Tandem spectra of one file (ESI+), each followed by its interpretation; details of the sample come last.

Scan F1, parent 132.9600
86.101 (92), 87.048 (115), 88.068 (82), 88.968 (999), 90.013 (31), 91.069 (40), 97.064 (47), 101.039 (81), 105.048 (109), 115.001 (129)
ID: Likely inorganic or metal-containing ion. This scan alone may not settle the call. Retention 1.4 min.

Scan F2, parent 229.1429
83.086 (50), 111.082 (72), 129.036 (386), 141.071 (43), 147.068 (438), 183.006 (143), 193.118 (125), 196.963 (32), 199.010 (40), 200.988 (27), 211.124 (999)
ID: Ion formula probably C12H21O4+. This scan alone may not settle the call. Some main peaks are unassigned, so the spectrum may be mixed. Retention 1.4 min.

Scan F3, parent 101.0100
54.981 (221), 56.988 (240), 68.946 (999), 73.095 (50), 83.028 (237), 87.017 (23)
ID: Likely inorganic or metal-containing ion. This scan alone may not settle the call. Retention 1.5 min.

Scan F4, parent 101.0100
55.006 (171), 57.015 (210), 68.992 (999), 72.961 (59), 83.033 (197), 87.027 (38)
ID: Likely inorganic or metal-containing ion. This scan alone may not settle the call. Retention 1.5 min.

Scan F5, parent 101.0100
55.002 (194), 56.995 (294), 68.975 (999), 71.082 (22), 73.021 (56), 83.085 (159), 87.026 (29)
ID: Likely inorganic or metal-containing ion. This scan alone may not settle the call. Retention 1.5 min.

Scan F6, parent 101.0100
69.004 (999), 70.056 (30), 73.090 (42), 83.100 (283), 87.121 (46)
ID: Likely inorganic or metal-containing ion. This scan alone may not settle the call. Retention 1.5 min.

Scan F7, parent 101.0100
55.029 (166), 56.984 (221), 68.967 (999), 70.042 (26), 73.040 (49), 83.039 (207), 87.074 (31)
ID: Likely inorganic or metal-containing ion. This scan alone may not settle the call. Retention 1.5 min.

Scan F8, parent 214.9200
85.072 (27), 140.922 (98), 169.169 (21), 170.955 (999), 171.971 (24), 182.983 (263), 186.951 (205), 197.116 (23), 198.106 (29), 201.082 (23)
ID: Likely inorganic or metal-containing ion. This scan alone may not settle the call. Retention 1.6 min.

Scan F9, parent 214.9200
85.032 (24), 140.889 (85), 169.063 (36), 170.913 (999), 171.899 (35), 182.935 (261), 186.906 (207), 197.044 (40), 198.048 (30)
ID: Likely inorganic or metal-containing ion. This scan alone may not settle the call. Retention 1.6 min.

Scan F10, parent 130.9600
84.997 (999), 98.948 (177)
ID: Likely inorganic or metal-containing ion. This scan alone may not settle the call. Retention 1.6 min.

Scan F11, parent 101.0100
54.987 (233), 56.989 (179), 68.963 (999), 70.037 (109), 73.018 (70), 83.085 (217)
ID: Likely inorganic or metal-containing ion. This scan alone may not settle the call. Retention 1.6 min.

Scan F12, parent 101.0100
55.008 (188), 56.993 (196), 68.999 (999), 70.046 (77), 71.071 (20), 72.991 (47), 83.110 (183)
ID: Likely inorganic or metal-containing ion. This scan alone may not settle the call. Retention 1.6 min.

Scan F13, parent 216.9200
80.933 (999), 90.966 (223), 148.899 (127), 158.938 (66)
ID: Likely inorganic or metal-containing ion. Retention 1.7 min.

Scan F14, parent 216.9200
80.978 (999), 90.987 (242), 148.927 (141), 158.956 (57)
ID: Likely inorganic or metal-containing ion. This scan alone may not settle the call. Retention 1.7 min.

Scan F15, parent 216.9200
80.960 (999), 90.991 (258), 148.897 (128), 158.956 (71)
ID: Likely inorganic or metal-containing ion. Retention 1.7 min.

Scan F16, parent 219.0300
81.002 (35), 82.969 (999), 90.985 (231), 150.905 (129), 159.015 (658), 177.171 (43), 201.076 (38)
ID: Likely inorganic or metal-containing ion. This scan alone may not settle the call. Retention 1.8 min.

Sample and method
Source: Homo sapiens
Acquired on: LTQ Orbitrap Velos (Thermo Scientific)
Sample: material: maternal plasma
Project: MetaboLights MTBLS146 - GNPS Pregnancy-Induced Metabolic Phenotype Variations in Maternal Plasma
Tags: Homo sapiens
